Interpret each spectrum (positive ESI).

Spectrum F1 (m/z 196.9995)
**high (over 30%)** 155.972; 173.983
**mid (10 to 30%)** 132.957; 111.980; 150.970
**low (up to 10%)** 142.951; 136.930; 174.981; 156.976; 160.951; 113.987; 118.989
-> Likely inorganic or metal-containing ion. RT 2.0 min.

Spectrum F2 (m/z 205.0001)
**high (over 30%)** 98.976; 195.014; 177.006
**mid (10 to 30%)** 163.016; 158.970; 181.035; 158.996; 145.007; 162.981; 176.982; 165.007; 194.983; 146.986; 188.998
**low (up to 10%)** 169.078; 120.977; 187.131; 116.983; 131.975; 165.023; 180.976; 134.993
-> Precursor loses CO to 177.006, CH2O2 to 158.996. No formula scored well. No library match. RT 2.0 min.

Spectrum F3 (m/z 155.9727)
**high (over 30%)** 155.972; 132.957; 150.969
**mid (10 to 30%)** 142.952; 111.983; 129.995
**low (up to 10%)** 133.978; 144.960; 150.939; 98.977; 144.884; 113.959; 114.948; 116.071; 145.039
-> Likely inorganic or metal-containing ion. RT 2.0 min.

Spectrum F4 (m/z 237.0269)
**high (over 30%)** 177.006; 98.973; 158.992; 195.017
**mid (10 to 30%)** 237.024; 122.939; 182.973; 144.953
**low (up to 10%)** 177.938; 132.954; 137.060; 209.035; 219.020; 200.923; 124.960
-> Likely metal adduct ion. A better scan would help confirm this. RT 2.0 min.

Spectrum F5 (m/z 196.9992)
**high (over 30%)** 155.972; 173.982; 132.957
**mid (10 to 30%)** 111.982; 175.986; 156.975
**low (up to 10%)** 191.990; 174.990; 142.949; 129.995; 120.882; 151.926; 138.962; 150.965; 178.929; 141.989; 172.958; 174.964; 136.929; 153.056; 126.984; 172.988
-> Likely inorganic or metal-containing ion. RT 2.1 min.

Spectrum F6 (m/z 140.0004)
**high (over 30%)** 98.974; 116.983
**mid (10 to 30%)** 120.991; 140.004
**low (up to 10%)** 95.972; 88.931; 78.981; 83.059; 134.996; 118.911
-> Likely inorganic or metal-containing ion. RT 2.1 min.

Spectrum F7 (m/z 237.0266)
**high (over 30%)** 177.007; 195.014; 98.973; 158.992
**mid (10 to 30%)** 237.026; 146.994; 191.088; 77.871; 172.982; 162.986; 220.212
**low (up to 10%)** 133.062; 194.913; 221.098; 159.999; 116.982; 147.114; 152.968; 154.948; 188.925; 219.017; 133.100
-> Likely metal adduct ion. A better scan would help confirm this. RT 2.1 min.

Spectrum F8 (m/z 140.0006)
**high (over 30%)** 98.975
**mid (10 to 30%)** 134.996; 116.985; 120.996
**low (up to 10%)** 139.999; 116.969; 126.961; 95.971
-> Likely inorganic or metal-containing ion. RT 2.1 min.

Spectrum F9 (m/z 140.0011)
**high (over 30%)** 98.975 [H3O4S+ loss of C2H3N]; 116.984
**mid (10 to 30%)** 137.043; 134.995; 119.975
**low (up to 10%)** 113.958; 96.075; 134.940; 116.955; 80.945; 120.923
-> Best ion formula, uncertain: C2H6NO4S+. RT 2.1 min.

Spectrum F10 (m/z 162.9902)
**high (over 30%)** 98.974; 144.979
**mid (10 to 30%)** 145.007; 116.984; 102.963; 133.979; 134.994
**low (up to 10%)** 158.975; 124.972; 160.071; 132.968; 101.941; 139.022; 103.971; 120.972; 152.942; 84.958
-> Likely inorganic or metal-containing ion. RT 2.1 min.

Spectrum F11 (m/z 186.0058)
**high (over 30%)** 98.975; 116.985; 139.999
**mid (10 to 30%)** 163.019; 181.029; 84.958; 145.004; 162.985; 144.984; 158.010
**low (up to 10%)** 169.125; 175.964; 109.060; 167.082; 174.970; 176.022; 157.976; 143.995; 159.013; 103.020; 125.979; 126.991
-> Likely calcium adduct ion: CaC6H7N2ONa+. RT 2.2 min.

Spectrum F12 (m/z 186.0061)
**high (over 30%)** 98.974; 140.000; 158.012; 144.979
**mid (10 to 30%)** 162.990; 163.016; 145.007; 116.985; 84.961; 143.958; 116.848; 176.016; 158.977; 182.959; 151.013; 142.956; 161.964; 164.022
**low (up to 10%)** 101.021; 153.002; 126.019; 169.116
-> Likely calcium adduct ion: CaC6H7N2ONa+. RT 2.2 min.

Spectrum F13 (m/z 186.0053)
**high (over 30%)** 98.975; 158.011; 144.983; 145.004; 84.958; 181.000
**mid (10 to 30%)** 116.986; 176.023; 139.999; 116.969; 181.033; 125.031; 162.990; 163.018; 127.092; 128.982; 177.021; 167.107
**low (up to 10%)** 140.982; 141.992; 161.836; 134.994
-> Likely calcium adduct ion: CaC6H7N2ONa+. RT 2.2 min.

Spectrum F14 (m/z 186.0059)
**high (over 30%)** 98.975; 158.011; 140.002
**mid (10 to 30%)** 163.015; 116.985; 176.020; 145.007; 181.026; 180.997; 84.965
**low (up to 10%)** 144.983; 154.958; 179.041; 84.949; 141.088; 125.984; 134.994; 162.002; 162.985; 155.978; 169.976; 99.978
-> Likely calcium adduct ion: CaC6H7N2ONa+. RT 2.3 min.

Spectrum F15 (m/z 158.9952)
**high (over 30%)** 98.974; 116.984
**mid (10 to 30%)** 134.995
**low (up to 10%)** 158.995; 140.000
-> Likely inorganic or metal-containing ion. RT 2.3 min.

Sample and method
MS platform: maXis
Study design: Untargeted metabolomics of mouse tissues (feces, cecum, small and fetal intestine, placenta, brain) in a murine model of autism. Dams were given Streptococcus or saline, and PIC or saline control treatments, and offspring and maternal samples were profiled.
This injection: run type: blank
Data set: CalTech murine model autism study
Accession: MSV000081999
